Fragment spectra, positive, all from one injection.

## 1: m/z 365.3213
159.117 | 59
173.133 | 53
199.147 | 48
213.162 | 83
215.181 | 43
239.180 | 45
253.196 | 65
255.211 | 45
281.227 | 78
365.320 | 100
Best ion formula, uncertain: C27H41+. Possibly formed in the source. Observed at 5.2 min.

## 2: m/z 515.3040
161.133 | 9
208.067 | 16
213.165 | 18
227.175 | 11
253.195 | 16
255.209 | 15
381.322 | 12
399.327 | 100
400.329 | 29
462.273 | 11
C27H47O7S+; most likely C27H46O7S as [M+H]+. No structure assigned. Observed at 4.7 min.

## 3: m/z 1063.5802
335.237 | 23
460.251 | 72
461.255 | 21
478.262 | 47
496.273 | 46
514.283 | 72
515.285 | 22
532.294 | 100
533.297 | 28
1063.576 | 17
The ion is C52H91N2O16S2+. Likely class: Steroids and steroid derivatives. Observed at 3.9 min.

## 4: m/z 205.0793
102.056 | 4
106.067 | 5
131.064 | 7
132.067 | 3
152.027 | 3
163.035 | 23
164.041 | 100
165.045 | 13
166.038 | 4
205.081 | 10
C11H13N2S+; most likely C11H12N2S as [M+H]+. No structure assigned. This scan alone may not settle the call. Observed at 3.1 min.

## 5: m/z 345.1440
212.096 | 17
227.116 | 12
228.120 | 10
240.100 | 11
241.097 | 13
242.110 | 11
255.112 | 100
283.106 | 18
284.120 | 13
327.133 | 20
Neutral losses: H2O to 327.133. C18H21N2O5+; most likely C18H20N2O5 as [M+H]+. No structure assigned. Observed at 3.8 min.

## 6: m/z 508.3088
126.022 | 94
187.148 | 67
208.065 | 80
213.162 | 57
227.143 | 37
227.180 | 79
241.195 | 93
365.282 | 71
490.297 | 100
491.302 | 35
The ion is C28H46NO5S+. Observed at 4.6 min.
Ranked candidates for C28H49NO7S [M+H-2H2O]+: 0.06 CCC1C(O)C2C3CCC(C(C)CCC(=O)NCCS(=O)(=O)O)C3(C)CC(O)C2C2(C)CCC(O)CC12; 0.04 CCC1C(O)C2C(CC(O)C3(C)C(C(C)CCC(=O)NCCS(=O)(=O)O)CCC23)C2(C)CCC(O)CC12 (in silico); 0.90 something else

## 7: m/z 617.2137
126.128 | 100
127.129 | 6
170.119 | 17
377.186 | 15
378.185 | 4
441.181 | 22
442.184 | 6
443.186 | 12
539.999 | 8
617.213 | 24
Neutral losses: C6H8O6 to 441.181. By mass alone: 126.128 C8H16N+. No formula scored well. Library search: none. Observed at 3.6 min.

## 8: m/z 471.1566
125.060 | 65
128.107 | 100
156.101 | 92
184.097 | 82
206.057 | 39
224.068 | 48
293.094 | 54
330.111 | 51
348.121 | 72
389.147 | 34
By mass alone: 125.060 C7H9O2+. No formula scored well. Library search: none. Observed at 3.3 min.

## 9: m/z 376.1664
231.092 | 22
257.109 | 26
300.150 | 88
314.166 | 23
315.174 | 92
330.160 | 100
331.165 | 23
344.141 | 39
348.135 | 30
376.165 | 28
Neutral losses: C2H4 to 348.135, CH4O to 344.141, CH2O2 to 330.160. C19H23FN3O4+; most likely C19H22FN3O4 as [M+H]+. No structure assigned. Likely class: Quinolines and derivatives. Observed at 3.1 min.
Ranked candidates for C19H22FN3O4 [M+H]+: 0.38 CC[N+]1([O-])CCN(c2cc3c(cc2F)c(=O)c(C(=O)O)cn3C2CC2)CC1; 0.04 CC1CCc2c(N3CC[N+](C)([O-])CC3)c(F)cc3c(=O)c(C(=O)O)cn1c23 (in silico); 0.58 something else

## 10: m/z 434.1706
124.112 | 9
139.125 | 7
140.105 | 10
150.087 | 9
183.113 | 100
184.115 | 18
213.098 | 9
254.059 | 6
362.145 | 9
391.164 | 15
Best ion formula, uncertain: C24H24N3O5+. Observed at 3.2 min.
Ranked candidates for C24H23N3O5 [M+H]+: 0.10 CC(C(=O)Nc1cccc2c1C(=O)c1ccccc1C2=O)N1CCC2(CC1)COC(=O)N2; 0.90 something else

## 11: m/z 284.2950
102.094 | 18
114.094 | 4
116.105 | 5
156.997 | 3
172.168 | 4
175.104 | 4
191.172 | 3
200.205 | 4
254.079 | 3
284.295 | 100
Best ion formula, uncertain: C18H38NO+. Observed at 7.6 min.

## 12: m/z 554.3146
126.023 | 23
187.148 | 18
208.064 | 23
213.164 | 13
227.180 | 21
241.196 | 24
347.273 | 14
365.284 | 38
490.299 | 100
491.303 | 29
Neutral losses: CH2O2 + H2O to 490.299. Best ion formula, uncertain: C29H48NO7S+. This scan alone may not settle the call. Observed at 4.6 min.
Ranked candidates for C29H47NO7S [M+H]+: 0.12 CC(CCCC(C)C1CCC2C3C(O)CC4=CC(=O)CCC4(C)C3CC(O)C12C)C(=O)NCCS(=O)(=O)O (in silico); 0.88 something else

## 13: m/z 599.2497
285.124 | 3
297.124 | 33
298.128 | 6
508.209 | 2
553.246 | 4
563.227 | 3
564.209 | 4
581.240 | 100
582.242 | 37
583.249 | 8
Neutral losses: H2O to 581.240. C33H35N4O7+; most likely C33H34N4O7 as [M+H]+. No structure assigned. Likely class: Tetrapyrroles and derivatives. Observed at 4.3 min.

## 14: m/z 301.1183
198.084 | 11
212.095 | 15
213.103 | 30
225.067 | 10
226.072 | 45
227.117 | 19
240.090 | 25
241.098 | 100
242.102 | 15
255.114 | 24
Neutral losses: CH2O2 to 255.114, C2H4O2 to 241.098, C2H2O3 to 227.117. C16H17N2O4+; most likely C16H16N2O4 as [M+H]+. No structure assigned. Observed at 3.9 min.

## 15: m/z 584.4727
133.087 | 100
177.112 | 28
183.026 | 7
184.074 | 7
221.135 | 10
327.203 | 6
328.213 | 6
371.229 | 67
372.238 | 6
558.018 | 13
Best ion formula, uncertain: C30H66NO9+. Observed at 7.1 min.
Ranked candidates for C30H62O9 [M+NH4]+: 0.47 CCCCCCCCCCCCCCOCCOCCOCCOCCOCCOCCOCCOCCO; 0.53 something else

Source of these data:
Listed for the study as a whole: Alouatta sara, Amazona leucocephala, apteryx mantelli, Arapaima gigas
Mass spectrometer: maXis
Run details: method: Kinetex Polar C18, qTOF maXis, positive mode; extract: methanol, 6x diluted
Project: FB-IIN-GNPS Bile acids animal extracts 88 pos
Tags: bile acids, animal extract
Repository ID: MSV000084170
